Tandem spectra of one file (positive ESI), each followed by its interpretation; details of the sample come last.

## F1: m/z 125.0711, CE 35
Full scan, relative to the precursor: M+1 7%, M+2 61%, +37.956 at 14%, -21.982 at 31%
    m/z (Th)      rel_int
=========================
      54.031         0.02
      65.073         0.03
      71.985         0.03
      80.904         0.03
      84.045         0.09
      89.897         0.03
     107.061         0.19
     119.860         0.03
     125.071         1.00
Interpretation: Ion formula probably C6H9N2O+. Estimated probability 0.78. Retention time: 1082 s.
Possible structures for C6H8N2O [M+H]+ (probability): 7% 2,4-dihydro-1H-pyrrolo[1,2-b]pyrazol-4-ol, OC1C=CN2NCC=C12; 4% 3-hydroxyhexanedinitrile, N#CCCC(O)CC#N; 4% N-(2-formylprop-2-enylidene)ethanimidamide, C=C(C=O)C=NC(C)=N; 3% 3-(1H-imidazol-2-yl)prop-2-en-1-ol, OCC=Cc1ncc[nH]1; 82% not listed
Assigned peaks: 84.045 = C4H6NO+; 107.061 = C6H7N2+; 125.071 = C6H9N2O+ (precursor)

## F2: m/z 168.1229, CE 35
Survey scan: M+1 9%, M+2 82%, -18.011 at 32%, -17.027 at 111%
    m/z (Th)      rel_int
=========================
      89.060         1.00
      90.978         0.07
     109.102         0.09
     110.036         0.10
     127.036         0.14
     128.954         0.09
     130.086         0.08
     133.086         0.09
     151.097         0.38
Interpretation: [M+NH4]+ of C6H14O4; a weak lead is Triethylene glycol, OCCOCCOCCO or something close to it. Estimated probability 0.52. Retention time: 1090 s.
Possible structures for C6H14O4 [M+NH4]+ (probability): 47% Triethylene glycol, OCCOCCOCCO; 53% not listed
Assigned peaks: 89.060 = C4H9O2+; 133.086 = C6H13O3+; 151.097 = C6H15O4+

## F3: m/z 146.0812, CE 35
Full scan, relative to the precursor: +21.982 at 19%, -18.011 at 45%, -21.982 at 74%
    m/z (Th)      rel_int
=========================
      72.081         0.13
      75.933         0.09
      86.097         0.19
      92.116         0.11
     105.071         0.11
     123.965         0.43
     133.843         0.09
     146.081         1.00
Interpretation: Ion formula probably C6H12NO3+. A better scan would help confirm this. Retention time: 1070 s.

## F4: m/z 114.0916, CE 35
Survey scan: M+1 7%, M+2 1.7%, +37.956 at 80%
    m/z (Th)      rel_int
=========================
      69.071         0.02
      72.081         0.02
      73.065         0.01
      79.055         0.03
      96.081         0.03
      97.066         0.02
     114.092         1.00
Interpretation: [M+H]+ of C6H11NO, probably Caprolactam, OC1=NCCCCC1. Estimated probability 0.71. Retention time: 1082 s.
Possible structures for C6H11NO [M+H]+ (probability): 71% Caprolactam, OC1=NCCCCC1; 29% not listed
Assigned peaks: 69.071 = C5H9+; 72.081 = C4H10N+; 73.065 = C4H9O+; 79.055 = C6H7+; 96.081 = C6H10N+; 97.066 = C6H9O+; 114.092 = C6H12NO+ (precursor)

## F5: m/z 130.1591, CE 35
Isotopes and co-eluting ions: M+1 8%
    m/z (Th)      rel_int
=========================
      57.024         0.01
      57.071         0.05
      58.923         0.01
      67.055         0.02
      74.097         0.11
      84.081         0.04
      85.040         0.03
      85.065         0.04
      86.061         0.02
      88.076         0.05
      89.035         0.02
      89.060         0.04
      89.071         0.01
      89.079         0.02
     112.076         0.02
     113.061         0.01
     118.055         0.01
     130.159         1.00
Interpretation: Ion formula C8H20N+; adduct and structure open. Retention time: 1076 s.

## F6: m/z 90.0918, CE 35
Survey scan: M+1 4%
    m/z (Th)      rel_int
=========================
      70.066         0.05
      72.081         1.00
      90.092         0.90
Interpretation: [M+H]+ of C4H11NO; a weak lead is Dimethylethanolamine, CN(C)CCO or something close to it. Estimated probability 0.52. Retention time: 1100 s.
Possible structures for C4H11NO [M+H]+ (probability): 45% Dimethylethanolamine, CN(C)CCO; 55% not listed
Assigned peaks: 72.081 = C4H10N+; 90.092 = C4H12NO+ (precursor)

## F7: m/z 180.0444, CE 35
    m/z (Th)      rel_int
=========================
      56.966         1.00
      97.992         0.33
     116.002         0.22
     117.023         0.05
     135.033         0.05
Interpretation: Reads as calcium adduct ion (CaC6H10N3O+). Estimated probability 0.90. Retention time: 1072 s.

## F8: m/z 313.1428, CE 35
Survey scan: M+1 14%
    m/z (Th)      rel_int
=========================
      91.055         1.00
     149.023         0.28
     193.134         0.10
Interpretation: [M+H]+ of C19H20O4; probably Benzyl butyl phthalate, CCCCOC(=O)c1ccccc1C(=O)OCc1ccccc1 or a near isomer. Class: Benzene and substituted derivatives. Estimated probability 0.86. Retention time: 1084 s.
Possible structures for C19H20O4 [M+H]+ (probability): 86% Benzyl butyl phthalate, CCCCOC(=O)c1ccccc1C(=O)OCc1ccccc1; 14% not listed
Assigned peaks: 91.055 = C7H7+; 149.023 = C8H5O3+

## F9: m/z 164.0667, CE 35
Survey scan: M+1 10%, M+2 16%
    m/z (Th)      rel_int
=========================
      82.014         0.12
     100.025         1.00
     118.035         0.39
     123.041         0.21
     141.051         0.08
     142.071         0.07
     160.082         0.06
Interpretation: Reads as magnesium adduct ion (MgC6H10N3O+). Estimated probability 0.56. Retention time: 1088 s.

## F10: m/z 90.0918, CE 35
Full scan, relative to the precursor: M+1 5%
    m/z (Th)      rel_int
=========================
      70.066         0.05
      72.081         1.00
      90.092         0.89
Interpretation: [M+H]+ of C4H11NO; a weak lead is Dimethylethanolamine, CN(C)CCO or something close to it. Estimated probability 0.52. Retention time: 1080 s.
Possible structures for C4H11NO [M+H]+ (probability): 45% Dimethylethanolamine, CN(C)CCO; 55% not listed
Assigned peaks: 72.081 = C4H10N+; 90.092 = C4H12NO+ (precursor)

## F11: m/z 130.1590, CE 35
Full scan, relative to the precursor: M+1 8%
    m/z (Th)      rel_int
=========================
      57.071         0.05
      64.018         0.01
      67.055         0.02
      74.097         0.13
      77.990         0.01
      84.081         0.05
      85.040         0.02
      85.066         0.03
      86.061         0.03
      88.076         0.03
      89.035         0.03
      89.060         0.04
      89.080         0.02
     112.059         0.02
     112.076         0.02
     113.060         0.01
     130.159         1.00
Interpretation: Ion formula C8H20N+; adduct and structure open. Retention time: 1099 s.

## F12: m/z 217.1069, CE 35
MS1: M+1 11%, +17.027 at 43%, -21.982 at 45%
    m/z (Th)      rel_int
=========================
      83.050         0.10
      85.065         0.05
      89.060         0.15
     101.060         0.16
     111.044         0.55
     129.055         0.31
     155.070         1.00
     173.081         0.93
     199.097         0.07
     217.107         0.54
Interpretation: [M+H]+ of C10H16O5; best candidate, uncertain: Lactone G (AA-DEG), O=C1CCCCC(=O)OCCOCCO1. Estimated probability 0.62. Retention time: 1080 s.
Possible structures for C10H16O5 [M+H]+ (probability): 62% Lactone G (AA-DEG), O=C1CCCCC(=O)OCCOCCO1; 38% not listed
Assigned peaks: 83.050 = C5H7O+; 85.065 = C5H9O+; 89.060 = C4H9O2+; 101.060 = C5H9O2+; 111.044 = C6H7O2+; 129.055 = C6H9O3+; 155.070 = C8H11O3+; 173.081 = C8H13O4+; 199.097 = C10H15O4+; 217.107 = C10H17O5+ (precursor)

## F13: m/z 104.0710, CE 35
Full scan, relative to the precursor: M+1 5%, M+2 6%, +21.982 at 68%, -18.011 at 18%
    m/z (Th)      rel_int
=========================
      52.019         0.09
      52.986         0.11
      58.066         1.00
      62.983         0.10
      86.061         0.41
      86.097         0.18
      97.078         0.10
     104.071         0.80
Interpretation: Likely formula C4H9NO2 ([M+H]+, ion C4H10NO2+). Estimated probability 0.80. Retention time: 1065 s.
Assigned peaks: 52.019 = C3H2N+; 58.066 = C3H8N+; 86.061 = C4H8NO+; 104.071 = C4H10NO2+ (precursor)

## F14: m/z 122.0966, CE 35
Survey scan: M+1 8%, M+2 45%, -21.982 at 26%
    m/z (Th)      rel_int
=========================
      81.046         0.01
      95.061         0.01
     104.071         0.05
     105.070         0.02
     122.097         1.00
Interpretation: Ion formula probably C8H12N+. Retention time: 1084 s.

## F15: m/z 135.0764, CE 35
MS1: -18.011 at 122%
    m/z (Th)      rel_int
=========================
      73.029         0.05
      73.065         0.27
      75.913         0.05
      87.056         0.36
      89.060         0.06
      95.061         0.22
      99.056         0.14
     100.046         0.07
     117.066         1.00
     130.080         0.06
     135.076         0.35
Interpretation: Likely formula C4H10N2O3 ([M+H]+, ion C4H11N2O3+). Estimated probability 0.71. Retention time: 1086 s.
Assigned peaks: 73.029 = C3H5O2+; 87.056 = C3H7N2O+; 99.056 = C4H7N2O+; 117.066 = C4H9N2O2+; 135.076 = C4H11N2O3+ (precursor)

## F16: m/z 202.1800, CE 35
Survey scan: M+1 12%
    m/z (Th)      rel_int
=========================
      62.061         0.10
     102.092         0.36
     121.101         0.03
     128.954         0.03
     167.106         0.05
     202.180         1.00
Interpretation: [M+H]+ of C11H23NO2; probably 4-Hydroxy-1-(2-hydroxyethyl)-2,2,6,6-tetramethylpiperidine, CC1(C)CC(O)CC(C)(C)N1CCO or a near isomer. Estimated probability 0.82. Retention time: 1082 s.
Possible structures for C11H23NO2 [M+H]+ (probability): 28% 4-Hydroxy-1-(2-hydroxyethyl)-2,2,6,6-tetramethylpiperidine, CC1(C)CC(O)CC(C)(C)N1CCO; 72% not listed
Assigned peaks: 62.061 = C2H8NO+; 102.092 = C5H12NO+; 121.101 = C9H13+; 202.180 = C11H24NO2+ (precursor)

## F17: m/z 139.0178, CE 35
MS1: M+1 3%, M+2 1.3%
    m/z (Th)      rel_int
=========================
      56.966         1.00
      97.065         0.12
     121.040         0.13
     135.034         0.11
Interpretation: Reads as inorganic or metal-containing ion. A better scan would help confirm this. Estimated probability 0.77. Retention time: 1097 s.

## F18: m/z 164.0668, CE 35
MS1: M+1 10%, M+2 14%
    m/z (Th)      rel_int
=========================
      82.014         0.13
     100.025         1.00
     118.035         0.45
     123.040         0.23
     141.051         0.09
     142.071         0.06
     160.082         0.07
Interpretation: Reads as magnesium adduct ion (MgC6H10N3O+). Estimated probability 0.56. Retention time: 1067 s.

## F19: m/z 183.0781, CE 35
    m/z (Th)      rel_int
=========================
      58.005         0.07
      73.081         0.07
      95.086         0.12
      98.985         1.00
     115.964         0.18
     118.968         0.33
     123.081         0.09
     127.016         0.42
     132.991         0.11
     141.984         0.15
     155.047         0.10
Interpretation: [M+H]+ of C6H15O4P; a weak lead is Triethyl phosphate, CCOP(=O)(OCC)OCC or something close to it. Estimated probability 0.64. The spectrum may be mixed. Retention time: 1074 s.
Possible structures for C6H15O4P [M+H]+ (probability): 37% Triethyl phosphate, CCOP(=O)(OCC)OCC; 63% not listed
Assigned peaks: 98.985 = H4O4P+; 127.016 = C2H8O4P+; 155.047 = C4H12O4P+

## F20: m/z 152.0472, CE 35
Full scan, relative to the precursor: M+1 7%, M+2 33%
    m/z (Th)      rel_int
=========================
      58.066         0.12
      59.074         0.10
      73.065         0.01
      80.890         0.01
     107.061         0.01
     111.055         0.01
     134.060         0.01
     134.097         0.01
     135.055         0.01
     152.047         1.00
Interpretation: [M+K]+ of C6H11NO; best candidate, uncertain: Caprolactam, OC1=NCCCCC1. Another ion of the same compound would help confirm this. Estimated probability 0.67. Retention time: 1080 s.
Assigned peaks: 58.066 = C3H8N+; 73.065 = C4H9O+; 152.047 = C6H11KNO+ (precursor)

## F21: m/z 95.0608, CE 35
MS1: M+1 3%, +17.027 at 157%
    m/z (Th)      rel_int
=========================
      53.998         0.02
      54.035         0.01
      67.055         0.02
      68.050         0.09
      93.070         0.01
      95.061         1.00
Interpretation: Likely formula C5H6N2 ([M+H]+, ion C5H7N2+). Estimated probability 0.74. Retention time: 1086 s.
Possible structures for C5H6N2 [M+H]+ (probability): 9% 2-methylpyrazine, Cc1cnccn1; 7% 1-Vinylimidazole, C=Cn1ccnc1; 84% not listed
Assigned peaks: 54.035 = C3H4N+; 68.050 = C4H6N+; 95.061 = C5H7N2+ (precursor)

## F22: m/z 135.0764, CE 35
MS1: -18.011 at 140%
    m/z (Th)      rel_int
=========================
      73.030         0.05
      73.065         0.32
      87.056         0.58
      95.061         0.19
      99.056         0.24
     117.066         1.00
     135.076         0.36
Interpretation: Likely formula C4H10N2O3 ([M+H]+, ion C4H11N2O3+). Estimated probability 0.71. Retention time: 1063 s.
Assigned peaks: 73.030 = C3H5O2+; 87.056 = C3H7N2O+; 99.056 = C4H7N2O+; 117.066 = C4H9N2O2+; 135.076 = C4H11N2O3+ (precursor)

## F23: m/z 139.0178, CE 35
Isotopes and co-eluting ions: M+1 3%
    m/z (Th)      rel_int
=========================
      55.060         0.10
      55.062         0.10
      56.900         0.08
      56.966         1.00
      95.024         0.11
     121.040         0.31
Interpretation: Reads as inorganic or metal-containing ion. A better scan would help confirm this. Estimated probability 0.77. Retention time: 1076 s.

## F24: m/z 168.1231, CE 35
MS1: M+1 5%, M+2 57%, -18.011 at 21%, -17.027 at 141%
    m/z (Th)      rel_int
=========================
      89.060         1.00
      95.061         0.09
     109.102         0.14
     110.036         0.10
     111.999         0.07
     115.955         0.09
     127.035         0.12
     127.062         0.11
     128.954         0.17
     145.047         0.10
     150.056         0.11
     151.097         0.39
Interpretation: Ion formula probably C6H18NO4+. Estimated probability 0.53. Retention time: 1067 s.
Possible structures for C6H14O4 [M+NH4]+ (probability): 39% Triethylene glycol, OCCOCCOCCO; 61% not listed
Assigned peaks: 89.060 = C4H9O2+; 151.097 = C6H15O4+

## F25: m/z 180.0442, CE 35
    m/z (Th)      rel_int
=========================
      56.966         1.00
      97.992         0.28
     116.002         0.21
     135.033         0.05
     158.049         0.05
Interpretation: Reads as calcium adduct ion (CaC6H10N3O+). Estimated probability 0.90. Retention time: 1095 s.

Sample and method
This injection: blank or medium control
